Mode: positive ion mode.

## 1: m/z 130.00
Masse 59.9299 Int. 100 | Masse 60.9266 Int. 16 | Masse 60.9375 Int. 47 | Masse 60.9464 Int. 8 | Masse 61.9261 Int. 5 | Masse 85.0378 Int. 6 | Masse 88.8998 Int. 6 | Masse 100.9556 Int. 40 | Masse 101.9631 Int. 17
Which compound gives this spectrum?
Likely inorganic or metal-containing ion. Elutes at 17.0 min.

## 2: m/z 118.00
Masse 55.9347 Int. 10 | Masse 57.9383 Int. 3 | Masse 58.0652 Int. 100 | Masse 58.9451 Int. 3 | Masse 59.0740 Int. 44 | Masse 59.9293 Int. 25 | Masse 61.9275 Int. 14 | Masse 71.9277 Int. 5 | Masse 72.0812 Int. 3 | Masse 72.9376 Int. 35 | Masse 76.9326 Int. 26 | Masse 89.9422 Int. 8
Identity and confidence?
Likely inorganic or metal-containing ion. Elutes at 17.1 min.

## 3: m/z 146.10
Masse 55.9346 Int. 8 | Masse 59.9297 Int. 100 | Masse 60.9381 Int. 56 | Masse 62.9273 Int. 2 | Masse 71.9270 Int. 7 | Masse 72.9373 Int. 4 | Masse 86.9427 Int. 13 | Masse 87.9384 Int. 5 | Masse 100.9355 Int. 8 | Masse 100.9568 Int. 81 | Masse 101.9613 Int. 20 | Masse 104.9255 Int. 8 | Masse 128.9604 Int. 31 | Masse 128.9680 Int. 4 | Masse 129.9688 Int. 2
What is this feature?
Likely inorganic or metal-containing ion. Elutes at 17.1 min.

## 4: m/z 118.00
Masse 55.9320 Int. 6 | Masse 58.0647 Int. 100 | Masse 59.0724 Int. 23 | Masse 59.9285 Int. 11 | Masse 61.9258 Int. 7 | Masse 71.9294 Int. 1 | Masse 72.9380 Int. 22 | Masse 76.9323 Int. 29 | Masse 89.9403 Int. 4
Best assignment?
Likely inorganic or metal-containing ion. A better scan would help confirm this. Elutes at 17.0 min.

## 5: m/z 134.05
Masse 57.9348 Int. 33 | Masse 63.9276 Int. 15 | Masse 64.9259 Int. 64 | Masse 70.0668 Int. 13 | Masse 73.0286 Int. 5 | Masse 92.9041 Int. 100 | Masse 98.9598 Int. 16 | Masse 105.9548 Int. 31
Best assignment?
Likely inorganic or metal-containing ion. Elutes at 17.1 min.

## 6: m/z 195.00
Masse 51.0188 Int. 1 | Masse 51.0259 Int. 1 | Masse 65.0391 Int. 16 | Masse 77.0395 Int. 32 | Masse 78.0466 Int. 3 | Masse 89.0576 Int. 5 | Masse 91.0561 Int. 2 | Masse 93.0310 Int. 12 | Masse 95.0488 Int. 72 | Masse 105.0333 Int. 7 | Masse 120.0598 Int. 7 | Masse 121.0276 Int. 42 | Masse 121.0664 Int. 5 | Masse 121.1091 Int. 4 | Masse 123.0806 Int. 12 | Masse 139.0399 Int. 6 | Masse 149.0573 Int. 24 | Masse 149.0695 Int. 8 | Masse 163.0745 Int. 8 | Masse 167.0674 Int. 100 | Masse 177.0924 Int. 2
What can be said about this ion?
No confident formula. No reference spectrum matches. Elutes at 17.0 min.

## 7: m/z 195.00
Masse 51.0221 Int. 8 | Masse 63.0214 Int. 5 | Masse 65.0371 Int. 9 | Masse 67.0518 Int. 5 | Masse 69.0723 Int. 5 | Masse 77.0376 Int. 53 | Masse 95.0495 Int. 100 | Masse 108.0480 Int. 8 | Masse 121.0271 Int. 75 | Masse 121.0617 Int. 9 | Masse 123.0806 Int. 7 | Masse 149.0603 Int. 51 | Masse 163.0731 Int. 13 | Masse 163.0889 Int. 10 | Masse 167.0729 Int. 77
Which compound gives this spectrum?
No confident formula. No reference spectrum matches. Elutes at 17.1 min.

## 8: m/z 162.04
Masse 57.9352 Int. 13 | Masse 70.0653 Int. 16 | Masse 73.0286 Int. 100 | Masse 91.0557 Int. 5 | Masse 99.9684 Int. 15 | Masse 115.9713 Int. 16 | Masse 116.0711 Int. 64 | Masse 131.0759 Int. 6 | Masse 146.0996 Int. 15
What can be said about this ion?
No confident formula. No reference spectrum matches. Elutes at 17.1 min.

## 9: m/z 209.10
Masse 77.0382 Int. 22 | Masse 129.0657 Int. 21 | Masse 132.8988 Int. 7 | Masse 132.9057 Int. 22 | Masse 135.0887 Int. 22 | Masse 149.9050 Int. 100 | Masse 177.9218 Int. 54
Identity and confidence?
Likely inorganic or metal-containing ion. A better scan would help confirm this. Elutes at 17.0 min.

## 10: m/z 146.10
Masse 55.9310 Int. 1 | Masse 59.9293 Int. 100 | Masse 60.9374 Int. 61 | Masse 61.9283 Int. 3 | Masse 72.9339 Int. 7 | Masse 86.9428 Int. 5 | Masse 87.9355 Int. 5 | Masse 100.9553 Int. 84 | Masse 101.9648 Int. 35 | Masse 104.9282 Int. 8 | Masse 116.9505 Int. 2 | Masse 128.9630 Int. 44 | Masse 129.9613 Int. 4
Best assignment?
Likely inorganic or metal-containing ion. Elutes at 17.0 min.

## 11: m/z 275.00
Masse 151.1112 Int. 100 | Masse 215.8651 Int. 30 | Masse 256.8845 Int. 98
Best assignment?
Likely inorganic or metal-containing ion. A better scan would help confirm this. Elutes at 17.0 min.

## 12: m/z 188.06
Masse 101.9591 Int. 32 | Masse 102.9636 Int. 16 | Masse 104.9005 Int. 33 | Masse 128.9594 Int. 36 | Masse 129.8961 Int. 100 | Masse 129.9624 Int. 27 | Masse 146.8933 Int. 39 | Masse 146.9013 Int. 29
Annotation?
Likely inorganic or metal-containing ion. A better scan would help confirm this. Elutes at 17.1 min.

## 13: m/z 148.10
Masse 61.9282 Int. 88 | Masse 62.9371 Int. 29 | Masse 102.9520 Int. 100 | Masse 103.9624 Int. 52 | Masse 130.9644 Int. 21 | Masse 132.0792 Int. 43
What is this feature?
Likely inorganic or metal-containing ion. Elutes at 17.1 min.

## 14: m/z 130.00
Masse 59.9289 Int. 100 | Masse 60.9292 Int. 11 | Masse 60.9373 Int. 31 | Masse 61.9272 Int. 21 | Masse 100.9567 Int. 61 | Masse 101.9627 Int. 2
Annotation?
Likely inorganic or metal-containing ion. Elutes at 17.1 min.

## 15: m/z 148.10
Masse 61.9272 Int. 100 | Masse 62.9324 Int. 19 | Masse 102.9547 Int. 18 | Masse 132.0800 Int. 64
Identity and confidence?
Likely inorganic or metal-containing ion. A better scan would help confirm this. Elutes at 17.0 min.

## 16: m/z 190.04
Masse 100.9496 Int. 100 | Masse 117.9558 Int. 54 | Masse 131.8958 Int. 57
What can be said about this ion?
Likely inorganic or metal-containing ion. A better scan would help confirm this. Elutes at 17.1 min.

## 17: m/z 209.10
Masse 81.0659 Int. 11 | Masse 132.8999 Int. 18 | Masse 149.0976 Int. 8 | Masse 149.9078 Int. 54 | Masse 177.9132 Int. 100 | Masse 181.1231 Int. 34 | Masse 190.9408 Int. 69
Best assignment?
Likely inorganic or metal-containing ion. Elutes at 17.1 min.

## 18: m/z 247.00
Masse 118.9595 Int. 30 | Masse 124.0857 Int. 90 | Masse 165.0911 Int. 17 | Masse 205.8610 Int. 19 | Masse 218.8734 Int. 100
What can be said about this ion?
Likely inorganic or metal-containing ion. A better scan would help confirm this. Elutes at 17.0 min.

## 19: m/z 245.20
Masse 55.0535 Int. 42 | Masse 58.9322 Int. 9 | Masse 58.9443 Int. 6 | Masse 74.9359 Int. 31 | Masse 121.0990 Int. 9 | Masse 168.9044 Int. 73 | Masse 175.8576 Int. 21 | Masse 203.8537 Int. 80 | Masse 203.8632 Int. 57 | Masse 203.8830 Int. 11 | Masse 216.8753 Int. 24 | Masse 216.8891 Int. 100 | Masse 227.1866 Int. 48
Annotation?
Likely inorganic or metal-containing ion. A better scan would help confirm this. Elutes at 17.0 min.

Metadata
Instrument: ABI Sciex 5600 TripleTOF
Run type: standard
This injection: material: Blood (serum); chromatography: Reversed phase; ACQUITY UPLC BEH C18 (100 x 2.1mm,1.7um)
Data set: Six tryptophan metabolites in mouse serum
